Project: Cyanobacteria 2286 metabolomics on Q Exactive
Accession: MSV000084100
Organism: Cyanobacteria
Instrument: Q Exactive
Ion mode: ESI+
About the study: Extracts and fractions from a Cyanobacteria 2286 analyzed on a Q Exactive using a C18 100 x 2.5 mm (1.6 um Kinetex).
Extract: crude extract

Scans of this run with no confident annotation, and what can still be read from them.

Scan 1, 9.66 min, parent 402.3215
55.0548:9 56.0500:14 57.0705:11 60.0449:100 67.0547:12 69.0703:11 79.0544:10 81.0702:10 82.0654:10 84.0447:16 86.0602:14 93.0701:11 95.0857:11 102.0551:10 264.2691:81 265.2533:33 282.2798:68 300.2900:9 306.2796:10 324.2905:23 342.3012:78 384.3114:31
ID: Tentatively CCCCCCCCCCCCCCC(OC(C)=O)C(O)C(CO)NC(C)=O or a related isomer (C22H43NO5, [M+H]+).
Chance of each structure for C22H43NO5 [M+H]+: CCCCCCCCCCCCCCC(OC(C)=O)C(O)C(CO)NC(C)=O (0.17) | CCCCCCCCCCCCCCC(O)C(OC(C)=O)C(CO)NC(C)=O (0.10) | [(2R,3S,4R)-2-acetamido-3,4-dihydroxyoctadecyl] acetate, CCCCCCCCCCCCCCC(O)C(O)C(COC(C)=O)NC(C)=O (0.08) | something else (0.65)
Assigned peaks: m/z 384.3114 C22H42NO4+ loss of H2O | m/z 342.3012 C20H40NO3+ loss of C2H4O2 | m/z 324.2905 C20H38NO2+ loss of C2H6O3 | m/z 306.2796 C20H36NO+ loss of C2H8O4 | m/z 300.2900 C18H38NO2+ loss of C4H6O3 | m/z 282.2798 C18H36NO+ loss of C4H8O4 | m/z 265.2533 C18H33O+ loss of C4H11NO4 | m/z 264.2691 C18H34N+ loss of C4H10O5 | m/z 102.0551 C4H8NO2+ | m/z 95.0857 C7H11+ | m/z 93.0701 C7H9+ | m/z 86.0602 C4H8NO+ | m/z 84.0447 C4H6NO+ | m/z 82.0654 C5H8N+ | m/z 81.0702 C6H9+ | m/z 79.0544 C6H7+ | m/z 69.0703 C5H9+ | m/z 67.0547 C5H7+ | m/z 60.0449 C2H6NO+ | m/z 57.0705 C4H9+ | m/z 56.0500 C3H6N+ | m/z 55.0548 C4H7+

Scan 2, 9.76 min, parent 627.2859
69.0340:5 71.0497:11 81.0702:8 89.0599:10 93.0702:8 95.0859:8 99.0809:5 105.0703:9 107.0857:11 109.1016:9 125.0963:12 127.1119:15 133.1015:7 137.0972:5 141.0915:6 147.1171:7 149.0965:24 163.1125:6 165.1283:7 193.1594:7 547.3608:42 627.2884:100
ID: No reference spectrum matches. Formula: undetermined. Small ions: 165.1283 C11H17O+, 163.1125 C11H15O+, 147.1171 C11H15+, 141.0915 C8H13O2+, 137.0972 C9H13O+, 133.1015 C10H13+, 109.1016 C8H13+, 107.0857 C8H11+, 105.0703 C8H9+, 99.0809 C6H11O+, 95.0859 C7H11+, 93.0702 C7H9+, 89.0599 C4H9O2+, 81.0702 C6H9+, 71.0497 C4H7O+, 69.0340 C4H5O+. Often a marker: 89.0599 (polyethylene glycol unit); isomers are possible.

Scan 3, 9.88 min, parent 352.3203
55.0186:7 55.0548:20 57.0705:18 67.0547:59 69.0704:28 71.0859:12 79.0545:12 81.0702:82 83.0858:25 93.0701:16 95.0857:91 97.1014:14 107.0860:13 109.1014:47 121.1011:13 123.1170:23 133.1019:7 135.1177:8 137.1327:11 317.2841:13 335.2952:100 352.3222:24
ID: A weak lead: FA 22:3, C22H38O2, [M+NH4]+.
Assigned peaks: m/z 352.3222 C22H42NO2+ precursor | m/z 335.2952 C22H39O2+ loss of NH3 | m/z 317.2841 C22H37O+ loss of H2O + NH3 | m/z 137.1327 C10H17+ | m/z 135.1177 C10H15+ | m/z 133.1019 C10H13+ | m/z 123.1170 C9H15+ | m/z 121.1011 C9H13+ | m/z 109.1014 C8H13+ | m/z 107.0860 C8H11+ | m/z 97.1014 C7H13+ | m/z 95.0857 C7H11+ | m/z 93.0701 C7H9+ | m/z 83.0858 C6H11+ | m/z 81.0702 C6H9+ | m/z 79.0545 C6H7+ | m/z 71.0859 C5H11+ | m/z 69.0704 C5H9+ | m/z 67.0547 C5H7+ | m/z 57.0705 C4H9+ | m/z 55.0548 C4H7+ | m/z 55.0186 C3H3O+

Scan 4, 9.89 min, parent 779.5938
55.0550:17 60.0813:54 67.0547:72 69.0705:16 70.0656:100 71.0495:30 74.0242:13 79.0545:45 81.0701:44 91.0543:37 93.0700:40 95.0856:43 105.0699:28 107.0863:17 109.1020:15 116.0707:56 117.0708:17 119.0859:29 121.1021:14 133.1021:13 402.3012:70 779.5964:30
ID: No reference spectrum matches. Formula: undetermined. Small ions: 133.1021 C10H13+, 121.1021 C9H13+, 119.0859 C9H11+, 117.0708 C9H9+, 116.0707 C5H10NO2+, 109.1020 C8H13+, 107.0863 C8H11+, 105.0699 C8H9+, 95.0856 C7H11+, 93.0700 C7H9+, 91.0543 C7H7+, 81.0701 C6H9+, 79.0545 C6H7+, 74.0242 C2H4NO2+, 71.0495 C4H7O+, 70.0656 C4H8N+, 69.0705 C5H9+, 67.0547 C5H7+, 60.0813 C3H10N+, 55.0550 C4H7+. Often a marker: 91.0543 (benzyl or tropylium), 70.0656 (proline immonium); isomers are possible.

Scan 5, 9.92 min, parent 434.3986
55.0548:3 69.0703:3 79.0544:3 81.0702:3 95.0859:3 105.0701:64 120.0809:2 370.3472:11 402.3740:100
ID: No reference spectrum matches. Tentative formulas, best first: C28H52NO2+ (100% of fragment height). Top candidate: [M+H]+ of C28H51NO2. Assuming C28H52NO2+: peaks explained: 402.3740 C27H48NO+, 370.3472 C26H44N+, 105.0701 C8H9+. Mass differences fit CH4O to 402.3740.

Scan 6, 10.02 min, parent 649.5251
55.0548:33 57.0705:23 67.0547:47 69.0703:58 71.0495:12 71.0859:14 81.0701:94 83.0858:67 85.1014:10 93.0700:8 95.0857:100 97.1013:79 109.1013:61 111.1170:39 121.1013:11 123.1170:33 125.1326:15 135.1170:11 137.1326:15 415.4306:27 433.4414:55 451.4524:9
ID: Tentatively 1-(O-glucopyranosyl)-(1,3R,27S,29R)-triacontanetetrol, CC(O)CC(O)CCCCCCCCCCCCCCCCCCCCCCCC(O)CCOC1OC(CO)C(O)C(O)C1O or a related isomer (C36H72O9, [M+H]+).
Chance of each structure for C36H72O9 [M+H]+: 1-(O-glucopyranosyl)-(1,3R,27S,29R)-triacontanetetrol, CC(O)CC(O)CCCCCCCCCCCCCCCCCCCCCCCC(O)CCOC1OC(CO)C(O)C(O)C1O (0.54) | something else (0.46)
Assigned peaks: m/z 451.4524 C30H59O2+ loss of C6H14O7 | m/z 137.1326 C10H17+ | m/z 135.1170 C10H15+ | m/z 125.1326 C9H17+ | m/z 123.1170 C9H15+ | m/z 121.1013 C9H13+ | m/z 111.1170 C8H15+ | m/z 109.1013 C8H13+ | m/z 97.1013 C7H13+ | m/z 95.0857 C7H11+ | m/z 93.0700 C7H9+ | m/z 85.1014 C6H13+ | m/z 83.0858 C6H11+ | m/z 81.0701 C6H9+ | m/z 71.0859 C5H11+ | m/z 71.0495 C4H7O+ | m/z 69.0703 C5H9+ | m/z 67.0547 C5H7+ | m/z 57.0705 C4H9+ | m/z 55.0548 C4H7+

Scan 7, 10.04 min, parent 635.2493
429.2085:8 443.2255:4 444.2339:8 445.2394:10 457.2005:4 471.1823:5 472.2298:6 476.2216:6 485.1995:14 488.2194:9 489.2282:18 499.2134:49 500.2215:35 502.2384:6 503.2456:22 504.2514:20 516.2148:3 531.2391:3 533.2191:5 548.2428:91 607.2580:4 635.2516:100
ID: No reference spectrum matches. Tentative formulas, best first: C35H39O11+ (97% of fragment height).

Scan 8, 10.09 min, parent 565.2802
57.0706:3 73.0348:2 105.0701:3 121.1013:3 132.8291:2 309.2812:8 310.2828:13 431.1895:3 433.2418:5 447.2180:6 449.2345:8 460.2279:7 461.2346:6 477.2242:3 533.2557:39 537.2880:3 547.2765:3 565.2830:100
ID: C34H37N4O4+; most likely C34H36N4O4 as [M+H]+. No structure assigned.
Chance of each structure for C34H36N4O4 [M+H]+: C=Cc1c2[nH]c(c1C)C=C1NC(=C3c4[nH]c(c(C)c4C(=O)C3C(=O)OC)C=c3[nH]c(c(C=O)c3CC)=C2)C(CC)C1C (0.16) | C=Cc1c2[nH]c(c1C)C=C1NC(=C3c4[nH]c(c(C)c4C(=O)C3C(=O)OC)C=c3[nH]c(c(C)c3C)=C2)C(CCC=O)C1C (0.09) | C=CC1=C(C)c2cc3nc(c4c5[nH]c(cc6[nH]c(cc1n2)c(C)c6CC)c(C)c5COC4=O)C(CCC(=O)OC)C3C (0.06) | something else (0.69)
Assigned peaks: m/z 565.2830 C34H37N4O4+ precursor | m/z 537.2880 C33H37N4O3+ loss of CO | m/z 533.2557 C33H33N4O3+ loss of CH4O | m/z 461.2346 C30H29N4O+ loss of C4H8O3 | m/z 460.2279 C32H30NO2+ loss of C2H7N3O2 | m/z 449.2345 C29H29N4O+ loss of C5H8O3 | m/z 447.2180 C29H27N4O+ loss of C5H10O3 | m/z 433.2418 C29H29N4+ loss of C5H8O4 | m/z 431.1895 C28H23N4O+ loss of C6H14O3 | m/z 121.1013 C9H13+ | m/z 105.0701 C8H9+ | m/z 57.0706 C4H9+
